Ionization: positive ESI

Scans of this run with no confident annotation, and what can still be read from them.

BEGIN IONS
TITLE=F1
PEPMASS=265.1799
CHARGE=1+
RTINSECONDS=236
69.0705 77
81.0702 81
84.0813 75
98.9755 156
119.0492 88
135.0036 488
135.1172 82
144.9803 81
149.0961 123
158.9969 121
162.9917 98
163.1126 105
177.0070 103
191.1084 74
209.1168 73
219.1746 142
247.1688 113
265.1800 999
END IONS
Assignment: Precursor loses H2O to 247.1688, CH2O2 to 219.1746, C4H8 to 209.1168. Fragments with one fitting formula: 163.1126 C11H15O+, 135.1172 C10H15+, 84.0813 C5H10N+, 81.0702 C6H9+, 69.0705 C5H9+. Possible markers: 84.0813 (lysine or pipecolate immonium). Formula: undetermined. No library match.

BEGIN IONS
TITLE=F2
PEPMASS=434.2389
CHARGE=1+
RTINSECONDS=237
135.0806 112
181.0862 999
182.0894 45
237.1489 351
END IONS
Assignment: C20H36NO9+; most likely C20H32O9 as [M+NH4]+. No structure assigned. Confidence 0.74.
Peak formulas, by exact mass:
237.1489 C14H21O3+
181.0862 C10H13O3+
135.0806 C9H11O+

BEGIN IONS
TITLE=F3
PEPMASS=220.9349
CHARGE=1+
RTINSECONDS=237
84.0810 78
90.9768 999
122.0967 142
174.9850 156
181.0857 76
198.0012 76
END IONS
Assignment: Formula: undetermined. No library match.

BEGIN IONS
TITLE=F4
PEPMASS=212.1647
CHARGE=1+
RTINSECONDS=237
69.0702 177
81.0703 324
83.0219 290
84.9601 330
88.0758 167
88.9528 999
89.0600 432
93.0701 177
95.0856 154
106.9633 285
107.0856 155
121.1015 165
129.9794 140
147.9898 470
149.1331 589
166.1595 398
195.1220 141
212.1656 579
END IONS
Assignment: Ion formula probably C12H22NO2+. Confidence 0.74.
Peak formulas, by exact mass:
212.1656 C12H22NO2+ precursor
166.1595 C11H20N+ (CH2O2 lost)
149.1331 C11H17+ (CH5NO2 lost)
121.1015 C9H13+ (C3H9NO2 lost)
107.0856 C8H11+
95.0856 C7H11+
93.0701 C7H9+
88.0758 C4H10NO+
81.0703 C6H9+
69.0702 C5H9+

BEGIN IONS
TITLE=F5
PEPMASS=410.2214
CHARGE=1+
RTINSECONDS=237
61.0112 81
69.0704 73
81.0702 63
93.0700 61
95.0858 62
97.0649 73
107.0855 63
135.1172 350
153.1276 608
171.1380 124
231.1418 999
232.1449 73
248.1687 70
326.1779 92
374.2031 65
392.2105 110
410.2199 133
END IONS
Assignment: C18H36NO7S+; most likely C18H35NO7S as [M+H]+. No structure assigned. Confidence 0.77.
Peak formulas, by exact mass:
410.2199 C18H36NO7S+ precursor
392.2105 C18H34NO6S+ (H2O lost)
326.1779 C17H28NO3S+ (CH8O4 lost)
248.1687 C12H26NO2S+
231.1418 C12H23O2S+
171.1380 C10H19O2+
153.1276 C10H17O+
135.1172 C10H15+
107.0855 C8H11+
97.0649 C6H9O+
95.0858 C7H11+
93.0700 C7H9+
81.0702 C6H9+
69.0704 C5H9+
61.0112 C2H5S+

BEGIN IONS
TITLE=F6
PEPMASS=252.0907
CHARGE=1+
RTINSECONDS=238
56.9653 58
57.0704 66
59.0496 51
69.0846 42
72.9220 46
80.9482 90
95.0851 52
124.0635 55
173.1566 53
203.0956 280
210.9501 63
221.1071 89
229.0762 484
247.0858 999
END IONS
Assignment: Fragments with one fitting formula: 95.0851 C7H11+, 59.0496 C3H7O+, 57.0704 C4H9+. Formula: undetermined. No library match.

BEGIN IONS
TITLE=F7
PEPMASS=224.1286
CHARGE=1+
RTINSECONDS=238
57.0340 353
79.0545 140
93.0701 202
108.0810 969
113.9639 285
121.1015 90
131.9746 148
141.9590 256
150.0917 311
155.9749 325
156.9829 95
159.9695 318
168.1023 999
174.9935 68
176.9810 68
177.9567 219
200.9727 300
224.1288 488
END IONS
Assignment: Ion formula probably C12H18NO3+. Confidence 0.89.
Peak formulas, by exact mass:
224.1288 C12H18NO3+ precursor
168.1023 C9H14NO2+ (C3H4O lost)
150.0917 C9H12NO+ (C3H6O2 lost)
121.1015 C9H13+
108.0810 C7H10N+
93.0701 C7H9+
79.0545 C6H7+
57.0340 C3H5O+

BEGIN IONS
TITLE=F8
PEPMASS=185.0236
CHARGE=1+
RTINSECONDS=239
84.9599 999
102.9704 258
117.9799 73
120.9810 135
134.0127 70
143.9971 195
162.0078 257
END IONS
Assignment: Reads as calcium adduct ion (CaC5H9N2O3+). Confidence 0.93.

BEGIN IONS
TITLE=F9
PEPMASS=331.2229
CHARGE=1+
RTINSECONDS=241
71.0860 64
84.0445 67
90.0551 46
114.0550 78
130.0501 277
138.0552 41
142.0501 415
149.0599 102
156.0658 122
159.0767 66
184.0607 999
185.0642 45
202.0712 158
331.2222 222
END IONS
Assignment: C16H31N2O5+; most likely C16H30N2O5 as [M+H]+. No structure assigned. Confidence 0.94.
Ranked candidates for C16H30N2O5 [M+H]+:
CCCCC(CC)COC(=O)CCNC(CCC(N)=O)C(=O)O (in silico), p=0.10
CCCCCCCCOC(=O)CCNC(CCC(N)=O)C(=O)O (in silico), p=0.03
something else, p=0.87
Peak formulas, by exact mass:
331.2222 C16H31N2O5+ precursor
202.0712 C8H12NO5+
159.0767 C6H11N2O3+
156.0658 C7H10NO3+
149.0599 C9H9O2+
142.0501 C6H8NO3+
138.0552 C7H8NO2+
130.0501 C5H8NO3+
114.0550 C5H8NO2+
90.0551 C3H8NO2+
84.0445 C4H6NO+
71.0860 C5H11+

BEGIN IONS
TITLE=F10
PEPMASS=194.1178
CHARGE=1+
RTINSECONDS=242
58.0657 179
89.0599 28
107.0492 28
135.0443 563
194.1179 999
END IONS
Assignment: Tentatively (4-carboxyphenyl)methyl-trimethylazanium, C[N+](C)(C)Cc1ccc(C(=O)O)cc1 (C11H16NO2, [M]+). Confidence 0.58.
Ranked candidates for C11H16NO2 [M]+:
(4-carboxyphenyl)methyl-trimethylazanium, C[N+](C)(C)Cc1ccc(C(=O)O)cc1, p=0.58
(3-carboxyphenyl)methyl-trimethylazanium, C[N+](C)(C)Cc1cccc(C(=O)O)c1, p=0.06
something else, p=0.36
Peak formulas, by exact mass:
194.1179 C11H16NO2+ precursor
135.0443 C8H7O2+ (C3H9N lost)
107.0492 C7H7O+ (C4H9NO lost)
58.0657 C3H8N+

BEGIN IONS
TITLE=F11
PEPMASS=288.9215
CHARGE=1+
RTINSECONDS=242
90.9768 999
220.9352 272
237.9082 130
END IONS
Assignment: Likely inorganic or metal-containing ion. Confidence 0.80.

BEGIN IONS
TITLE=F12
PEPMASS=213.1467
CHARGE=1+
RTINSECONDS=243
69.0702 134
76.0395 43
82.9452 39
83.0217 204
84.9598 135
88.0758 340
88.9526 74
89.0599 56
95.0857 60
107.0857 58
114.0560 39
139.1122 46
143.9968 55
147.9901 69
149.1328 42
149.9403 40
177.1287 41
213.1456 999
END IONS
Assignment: Fragments with one fitting formula: 139.1122 C9H15O+, 89.0599 C4H9O2+. Possible markers: 89.0599 (polyethylene glycol unit). Formula: undetermined. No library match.

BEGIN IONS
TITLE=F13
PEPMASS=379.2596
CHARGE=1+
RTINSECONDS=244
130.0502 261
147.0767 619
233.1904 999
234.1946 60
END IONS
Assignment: Formula candidates: C21H35N2O4+ (score 0.77, explains 85%). The first would be C21H34N2O4 as [M+H]+. Under C21H35N2O4+: fragment formulas: 233.1904 C16H25O+, 147.0767 C5H11N2O3+, 130.0502 C5H8NO3+. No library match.

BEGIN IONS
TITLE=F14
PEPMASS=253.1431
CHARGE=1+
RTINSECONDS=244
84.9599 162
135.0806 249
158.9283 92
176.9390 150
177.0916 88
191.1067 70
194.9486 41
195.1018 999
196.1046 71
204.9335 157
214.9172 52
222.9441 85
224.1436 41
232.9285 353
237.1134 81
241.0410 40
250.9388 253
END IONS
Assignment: Ion formula probably C14H21O4+. This scan alone may not settle the call. Confidence 0.81.
Peak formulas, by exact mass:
237.1134 C13H17O4+ (CH4 lost)
195.1018 C11H15O3+ (C3H6O lost)
191.1067 C12H15O2+ (C2H6O2 lost)
177.0916 C11H13O2+ (C3H8O2 lost)
135.0806 C9H11O+

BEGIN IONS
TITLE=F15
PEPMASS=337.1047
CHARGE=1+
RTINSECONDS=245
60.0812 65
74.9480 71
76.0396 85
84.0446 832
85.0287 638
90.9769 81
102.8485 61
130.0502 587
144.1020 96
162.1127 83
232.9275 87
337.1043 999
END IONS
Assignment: Ion formula C18H18NaO5+; adduct and structure open. This ion alone may not settle the call.

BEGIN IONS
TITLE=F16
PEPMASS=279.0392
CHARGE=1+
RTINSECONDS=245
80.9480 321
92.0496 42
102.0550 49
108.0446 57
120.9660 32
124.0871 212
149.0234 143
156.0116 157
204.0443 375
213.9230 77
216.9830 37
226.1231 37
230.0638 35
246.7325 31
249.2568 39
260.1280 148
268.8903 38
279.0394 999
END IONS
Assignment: Fragments with one fitting formula: 124.0871 C6H10N3+, 108.0446 C6H6NO+, 102.0550 C4H8NO2+, 92.0496 C6H6N+. Formula: undetermined. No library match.

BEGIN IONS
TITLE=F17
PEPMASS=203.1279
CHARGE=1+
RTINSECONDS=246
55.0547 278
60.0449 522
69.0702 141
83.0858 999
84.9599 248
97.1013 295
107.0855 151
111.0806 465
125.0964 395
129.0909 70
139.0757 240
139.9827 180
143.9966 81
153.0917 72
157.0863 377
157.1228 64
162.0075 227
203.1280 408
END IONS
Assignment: [M+H]+ of C10H18O4; a weak lead is Sebacic acid, O=C(O)CCCCCCCCC(=O)O or something close to it. Confidence 0.67.
Ranked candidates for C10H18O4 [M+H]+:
COC(=O)CCCCCCCC(=O)O, p=0.30
Sebacic acid, O=C(O)CCCCCCCCC(=O)O, p=0.25
something else, p=0.45
Peak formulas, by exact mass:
203.1280 C10H19O4+ precursor
157.1228 C9H17O2+ (CH2O2 lost)
157.0863 C8H13O3+ (C2H6O lost)
153.0917 C9H13O2+ (CH6O2 lost)
139.0757 C8H11O2+ (C2H8O2 lost)
129.0909 C7H13O2+ (C3H6O2 lost)
125.0964 C8H13O+ (C2H6O3 lost)
111.0806 C7H11O+ (C3H8O3 lost)
107.0855 C8H11+ (C2H8O4 lost)
97.1013 C7H13+
83.0858 C6H11+
69.0702 C5H9+
55.0547 C4H7+

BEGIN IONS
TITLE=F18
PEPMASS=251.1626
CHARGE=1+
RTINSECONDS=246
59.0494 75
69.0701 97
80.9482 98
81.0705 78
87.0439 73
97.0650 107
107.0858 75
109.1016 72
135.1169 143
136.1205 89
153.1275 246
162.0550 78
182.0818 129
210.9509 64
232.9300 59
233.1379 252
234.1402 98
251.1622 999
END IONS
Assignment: Ion formula probably C13H24NaO3+. This ion alone may not settle the call. Confidence 0.57.
Peak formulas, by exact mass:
251.1622 C13H24NaO3+ precursor
153.1275 C10H17O+ (C3H7NaO2 lost)
135.1169 C10H15+
109.1016 C8H13+
107.0858 C8H11+
97.0650 C6H9O+
87.0439 C4H7O2+
81.0705 C6H9+
69.0701 C5H9+
59.0494 C3H7O+

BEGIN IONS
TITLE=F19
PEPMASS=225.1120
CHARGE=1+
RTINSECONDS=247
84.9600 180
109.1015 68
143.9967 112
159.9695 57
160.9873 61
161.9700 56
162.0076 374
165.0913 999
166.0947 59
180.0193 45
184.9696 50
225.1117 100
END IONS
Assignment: Ion formula probably C12H17O4+. Possibly formed in the source. Confidence 0.89.
Peak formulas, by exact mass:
225.1117 C12H17O4+ precursor
165.0913 C10H13O2+ (C2H4O2 lost)
109.1015 C8H13+

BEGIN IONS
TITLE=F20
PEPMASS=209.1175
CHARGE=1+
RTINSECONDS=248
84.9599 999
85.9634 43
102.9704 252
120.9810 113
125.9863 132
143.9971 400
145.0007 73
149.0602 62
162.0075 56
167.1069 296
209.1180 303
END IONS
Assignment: Ion formula probably C12H17O3+. The call may need more than this one scan. Some main peaks are unassigned, so the spectrum may be mixed.

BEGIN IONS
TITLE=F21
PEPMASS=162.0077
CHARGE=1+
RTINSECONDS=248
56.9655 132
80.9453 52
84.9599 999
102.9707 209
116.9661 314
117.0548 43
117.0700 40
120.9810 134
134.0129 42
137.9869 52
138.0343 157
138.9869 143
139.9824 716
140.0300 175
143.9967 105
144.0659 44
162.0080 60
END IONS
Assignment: Likely inorganic or metal-containing ion. Confidence 0.80.

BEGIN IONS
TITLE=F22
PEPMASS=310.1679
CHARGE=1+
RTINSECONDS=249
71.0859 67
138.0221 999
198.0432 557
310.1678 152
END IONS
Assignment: Formula candidates: C13H28NO5S+ (score 0.79, explains 88%); C16H25ClN3O+ (score 0.15, explains 81%). The first would be C13H27NO5S as [M+H]+. Under C13H28NO5S+: main product ions: 198.0432 C5H12NO5S+, 138.0221 C3H8NO3S+, 71.0859 C5H11+. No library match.

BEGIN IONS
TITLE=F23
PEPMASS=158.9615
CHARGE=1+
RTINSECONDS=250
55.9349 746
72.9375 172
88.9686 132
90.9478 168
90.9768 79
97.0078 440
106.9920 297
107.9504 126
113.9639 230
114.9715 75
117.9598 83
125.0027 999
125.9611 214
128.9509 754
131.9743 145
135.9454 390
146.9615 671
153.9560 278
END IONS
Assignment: Likely inorganic or metal-containing ion. Confidence 0.80.

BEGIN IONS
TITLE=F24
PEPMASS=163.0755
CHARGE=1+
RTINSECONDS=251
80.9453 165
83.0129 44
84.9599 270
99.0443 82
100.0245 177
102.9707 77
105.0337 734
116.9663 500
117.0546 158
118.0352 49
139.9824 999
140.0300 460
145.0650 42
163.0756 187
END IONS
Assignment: Ion formula C10H11O2+; adduct and structure open. This scan alone may not settle the call. Some main peaks are unassigned, so the spectrum may be mixed.

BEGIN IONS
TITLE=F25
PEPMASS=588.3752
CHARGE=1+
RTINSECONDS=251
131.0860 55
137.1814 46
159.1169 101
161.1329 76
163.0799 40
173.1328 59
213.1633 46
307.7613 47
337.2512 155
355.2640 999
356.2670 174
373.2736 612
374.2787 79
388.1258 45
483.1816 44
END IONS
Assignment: Ion formula probably C30H54NO10+. Some main peaks are unassigned, so the spectrum may be mixed.
